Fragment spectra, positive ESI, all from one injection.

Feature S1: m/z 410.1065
86.097,1% = C5H12N+
110.072,2%
156.078,2% = C9H11NNa+
164.036,2%
184.075,2% = C12H10NO+
185.045,5% = C8H9O5+
207.102,2% = C12H15O3+
248.053,22% = C10H11NNaO5+ (C6H10O5 lost)
249.057,2%
306.136,2%
347.071,1%
366.204,3%
369.158,4%
410.106,100% = C16H21NNaO10+ (precursor)
Assignment: C16H21NNaO10+; most likely C16H21NO10 as [M+Na]+. No structure assigned. Retention 133 s.

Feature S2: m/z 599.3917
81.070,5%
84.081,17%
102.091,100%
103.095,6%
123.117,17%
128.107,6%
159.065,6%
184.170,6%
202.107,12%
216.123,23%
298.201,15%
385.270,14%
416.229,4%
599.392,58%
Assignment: By mass alone: 128.107 C7H14NO+, 123.117 C9H15+, 102.091 C5H12NO+, 84.081 C5H10N+. Often a marker: 84.081 (lysine or pipecolate immonium); isomers are possible. Formula: undetermined. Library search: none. Retention 135 s.

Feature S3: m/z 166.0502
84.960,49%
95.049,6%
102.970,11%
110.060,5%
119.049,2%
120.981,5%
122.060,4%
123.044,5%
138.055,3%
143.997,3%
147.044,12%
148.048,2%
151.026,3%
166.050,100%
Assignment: Composition C8H8NO3+; not identified further. Possibly formed in the source. Retention 136 s.

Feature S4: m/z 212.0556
88.076,3%
95.049,18% = C6H7O+ (C3H3NO4 lost)
110.060,30% = C6H8NO+ (C3H2O4 lost)
122.060,11% = C7H8NO+ (C2H2O4 lost)
123.044,12% = C7H7O2+ (C2H3NO3 lost)
138.055,12% = C7H8NO2+ (C2H2O3 lost)
149.047,5%
151.026,6%
166.050,100% = C8H8NO3+ (CH2O2 lost)
166.086,3%
167.053,11%
194.045,72% = C9H8NO4+ (H2O lost)
194.081,3%
195.048,9%
Assignment: [M+H]+ of C9H9NO5, probably DIMBOA, COc1ccc2c(c1)OC(O)C(=O)N2O. Likely class: Benzoxazines. Retention 136 s.
Candidates for C9H9NO5 [M+H]+, with the chance of each: DIMBOA, COc1ccc2c(c1)OC(O)C(=O)N2O 0.79; something else 0.21

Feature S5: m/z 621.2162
205.047,20% = C9H10NaO4+
219.065,3% = C12H11O4+
232.071,33% = C11H13NaO4+•
233.076,7%
249.074,8% = C11H14NaO5+
287.055,31% = C15H11O6+
288.058,7%
381.116,27% = C16H22NaO9+
382.121,5%
395.132,25% = C17H24NaO9+
396.136,5%
459.163,21% = C22H28NaO9+ (C6H10O5 lost)
460.167,5%
621.216,100% = C28H38NaO14+ (precursor)
Assignment: Tentatively COc1cc(C=CCO)cc(OC)c1OC(CO)C(O)c1cc(OC)c(OC2OC(CO)C(O)C(O)C2O)c(OC)c1 or a related isomer (C28H38O14, [M+Na]+). Retention 138 s.
Candidates for C28H38O14 [M+Na]+, with the chance of each: COc1cc(C=CCO)cc(OC)c1OC(CO)C(O)c1cc(OC)c(OC2OC(CO)C(O)C(O)C2O)c(OC)c1 0.07; COc1cc(C(O)C(COC2OC(CO)C(O)C(O)C2O)Oc2c(OC)cc(CC=CO)cc2OC)cc(OC)c1O 0.05; something else 0.88

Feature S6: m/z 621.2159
113.021,4%
140.068,6%
185.042,6% = C6H10NaO5+
203.053,4%
232.071,19% = C11H13NaO4+•
233.078,8% = C11H14NaO4+
271.060,28% = C15H11O5+
287.055,100% = C15H11O6+
288.058,20%
411.127,4%
621.215,60% = C28H38NaO14+ (precursor)
Assignment: C28H38NaO14+; most likely C28H38O14 as [M+Na]+. No structure assigned. Retention 145 s.
Candidates for C28H38O14 [M+Na]+, with the chance of each: COc1cc(C(O)C(COC2OC(CO)C(O)C(O)C2O)Oc2c(OC)cc(CC=CO)cc2OC)cc(OC)c1O 0.10; COc1cc(C(OC2OC(CO)C(O)C(O)C2O)C(CO)Oc2c(OC)cc(C=CCO)cc2OC)cc(OC)c1O 0.09; COc1cc(C=CCO)cc(OC)c1OC(CO)C(O)c1cc(OC)c(OC2OC(CO)C(O)C(O)C2O)c(OC)c1 0.04; something else 0.77

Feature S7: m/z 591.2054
89.060,4% = C4H9O2+
95.011,4% = C3H4NaO2+
113.021,6% = C3H6NaO3+
133.088,2%
185.042,11% = C6H10NaO5+
201.037,5% = C6H10NaO6+
203.056,5% = C8H11O6+
217.051,2% = C12H9O4+
232.071,28% = C11H13NaO4+•
233.076,5%
365.120,3% = C16H22NaO8+
381.123,4%
407.132,3%
591.205,100% = C27H36NaO13+ (precursor)
Assignment: C27H36NaO13+; most likely C27H36O13 as [M+Na]+. No structure assigned. Retention 145 s.
Candidates for C27H36O13 [M+Na]+, with the chance of each: Citrusin B, COc1cc(C(O)C(CO)Oc2c(OC)cc(C=CCO)cc2OC)ccc1OC1OC(CO)C(O)C(O)C1O 0.06; COc1cc(C(O)C(COC2OC(CO)C(O)C(O)C2O)Oc2c(OC)cc(C=CCO)cc2OC)ccc1O 0.05; Guaiacylglycerol beta-sinapyl ether 7-O-glucoside, COc1cc(C(OC2OC(CO)C(O)C(O)C2O)C(CO)Oc2c(OC)cc(C=CCO)cc2OC)ccc1O 0.05; something else 0.84

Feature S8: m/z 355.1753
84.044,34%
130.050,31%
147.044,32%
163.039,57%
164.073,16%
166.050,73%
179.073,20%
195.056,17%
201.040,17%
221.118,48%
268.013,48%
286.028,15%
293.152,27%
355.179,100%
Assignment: By mass alone: 130.050 C5H8NO3+, 84.044 C4H6NO+. Often a marker: 84.044 (glutamate or glutamine fragment); isomers are possible. Formula: undetermined. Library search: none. Retention 146 s.

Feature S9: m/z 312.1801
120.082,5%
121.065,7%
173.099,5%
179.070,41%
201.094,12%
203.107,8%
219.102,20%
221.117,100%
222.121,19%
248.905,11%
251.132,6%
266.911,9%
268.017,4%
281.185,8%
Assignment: Precursor loses C3H9NO2 to 221.117. By mass alone: 121.065 C8H9O+. Candidate ion formulas, none certain: C16H26NO5+ (44% of fragment height). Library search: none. Retention 148 s.

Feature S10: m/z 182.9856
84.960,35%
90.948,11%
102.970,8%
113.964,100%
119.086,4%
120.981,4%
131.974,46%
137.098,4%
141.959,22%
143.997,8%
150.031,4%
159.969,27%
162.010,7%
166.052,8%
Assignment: Likely inorganic or metal-containing ion. Retention 149 s.

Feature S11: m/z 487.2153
85.029,1% = C4H5O2+
117.091,6% = C6H13O2+
163.041,1%
175.133,2% = C9H19O3+
193.146,1%
233.178,1%
309.226,7% = C15H33O6+ (C6H3NaO5 lost)
325.162,4% = C15H26NaO6+ (C6H10O5 lost)
326.172,1%
327.178,2% = C15H28NaO6+ (C6H8O5 lost)
487.215,100% = C21H36NaO11+ (precursor)
Assignment: Ion formula probably C21H36NaO11+. Retention 150 s.

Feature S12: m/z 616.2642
93.034,9% = C6H5O+
106.042,7%
121.065,12% = C8H9O+
125.061,5%
138.055,7%
140.068,8%
149.060,35% = C9H9O2+
153.091,10% = C9H13O2+
166.052,5%
177.055,32% = C10H9O3+
181.086,25% = C10H13O3+
209.081,100% = C11H13O4+
210.084,14%
331.100,11% = C24H13NO+•
Assignment: Tentatively COc1cc(C(O)C(COC2OC(CO)C(O)C(O)C2O)Oc2c(OC)cc(C=CCO)cc2OC)cc(OC)c1O or a related isomer (C28H38O14, [M+NH4]+). Retention 152 s.
Candidates for C28H38O14 [M+NH4]+, with the chance of each: COc1cc(C(O)C(COC2OC(CO)C(O)C(O)C2O)Oc2c(OC)cc(C=CCO)cc2OC)cc(OC)c1O 0.07; COc1cc(C=CCO)cc(OC)c1OC(CO)C(O)c1cc(OC)c(OC2OC(CO)C(O)C(O)C2O)c(OC)c1 0.04; COc1cc(C(O)C(COC2C(O)OC(CO)C(O)C2O)Oc2c(OC)cc(C=CCO)cc2OC)cc(OC)c1O 0.03; something else 0.86

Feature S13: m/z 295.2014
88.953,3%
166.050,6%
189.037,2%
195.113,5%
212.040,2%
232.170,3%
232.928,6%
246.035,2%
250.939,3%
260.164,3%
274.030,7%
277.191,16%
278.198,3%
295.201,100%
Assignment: Precursor loses H2O to 277.191, H2O + NH3 to 260.164. Formula: undetermined. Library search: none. Retention 153 s.

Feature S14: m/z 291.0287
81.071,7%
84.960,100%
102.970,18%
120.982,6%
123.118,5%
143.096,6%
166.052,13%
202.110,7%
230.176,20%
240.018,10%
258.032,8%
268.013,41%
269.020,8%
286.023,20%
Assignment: Reads as calcium adduct ion (CaC11H11N2O5+). Retention 158 s.

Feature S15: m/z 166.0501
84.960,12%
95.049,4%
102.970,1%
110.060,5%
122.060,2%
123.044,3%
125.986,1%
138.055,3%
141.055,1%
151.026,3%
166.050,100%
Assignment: Reads as calcium adduct ion (CaC2H12N3O3+). Retention 159 s.

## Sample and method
Species: Zea mays
Acquired on: Q-Exactive
Preparation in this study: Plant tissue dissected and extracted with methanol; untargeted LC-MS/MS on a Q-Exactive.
Treatment: untreated control
Material: corn plant tissue
Extract: methanol
Study: Corn-Bacillus Interaction V
Keywords: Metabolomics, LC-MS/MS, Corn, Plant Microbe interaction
